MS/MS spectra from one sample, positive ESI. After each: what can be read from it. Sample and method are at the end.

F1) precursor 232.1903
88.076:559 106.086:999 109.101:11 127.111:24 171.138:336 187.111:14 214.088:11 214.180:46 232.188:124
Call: Likely N,N-bis(2-hydroxyethyl)octanamide, CCCCCCCC(=O)N(CCO)CCO (C12H25NO3, [M+H]+). Class: Fatty Acyls. Elutes at 385 s.
Ranked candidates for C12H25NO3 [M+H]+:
- N,N-bis(2-hydroxyethyl)octanamide, CCCCCCCC(=O)N(CCO)CCO: 78%
- something else: 22%
Peak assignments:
- m/z 232.188 precursor
- m/z 214.180 C12H24NO2+ (loss of H2O)
- m/z 171.138 C10H19O2+ (loss of C2H7NO)
- m/z 106.086 C4H12NO2+ (*N(CCO)CCO)
- m/z 88.076 C4H10NO+

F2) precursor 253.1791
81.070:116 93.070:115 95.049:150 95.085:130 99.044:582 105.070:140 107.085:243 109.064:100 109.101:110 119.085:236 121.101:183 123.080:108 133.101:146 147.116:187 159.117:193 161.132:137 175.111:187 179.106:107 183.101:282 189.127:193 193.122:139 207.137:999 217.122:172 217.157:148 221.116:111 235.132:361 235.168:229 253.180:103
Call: Likely formula C15H24O3 ([M+H]+, ion C15H25O3+). Elutes at 402 s.
Peak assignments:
- m/z 253.180 precursor
- m/z 235.168 C15H23O2+ (loss of H2O)
- m/z 217.157 C15H21O+ (loss of 2 H2O)
- m/z 207.137 C13H19O2+ (loss of C2H6O)
- m/z 193.122 C12H17O2+ (loss of C3H8O)
- m/z 189.127 C13H17O+ (loss of C2H8O2)
- m/z 183.101 C10H15O3+ (loss of C5H10)
- m/z 179.106 C11H15O2+ (loss of C4H10O)
- m/z 175.111 C12H15O+ (loss of C3H10O2)
- m/z 161.132 C12H17+ (loss of C3H8O3)
- m/z 159.117 C12H15+ (loss of C3H10O3)
- m/z 147.116 C11H15+
- m/z 123.080 C8H11O+
- m/z 119.085 C9H11+
- m/z 109.101 C8H13+
- m/z 109.064 C7H9O+
- m/z 107.085 C8H11+
- m/z 105.070 C8H9+
- m/z 99.044 C5H7O2+
- m/z 95.085 C7H11+
- m/z 95.049 C6H7O+
- m/z 93.070 C7H9+
- m/z 81.070 C6H9+

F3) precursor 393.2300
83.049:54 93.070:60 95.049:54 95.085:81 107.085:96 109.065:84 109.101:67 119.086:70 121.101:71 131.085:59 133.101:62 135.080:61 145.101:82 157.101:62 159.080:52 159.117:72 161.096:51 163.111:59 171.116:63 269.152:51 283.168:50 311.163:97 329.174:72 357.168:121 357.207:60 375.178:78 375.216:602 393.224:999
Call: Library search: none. Formula: undetermined. Low-mass fragments fit 171.116 C13H15+, 163.111 C11H15O+, 159.117 C12H15+, 157.101 C12H13+, 135.080 C9H11O+, 131.085 C10H11+, 119.086 C9H11+, 109.101 C8H13+, 109.065 C7H9O+, 107.085 C8H11+, 95.085 C7H11+, 95.049 C6H7O+, 93.070 C7H9+, 83.049 C5H7O+. Elutes at 384 s.
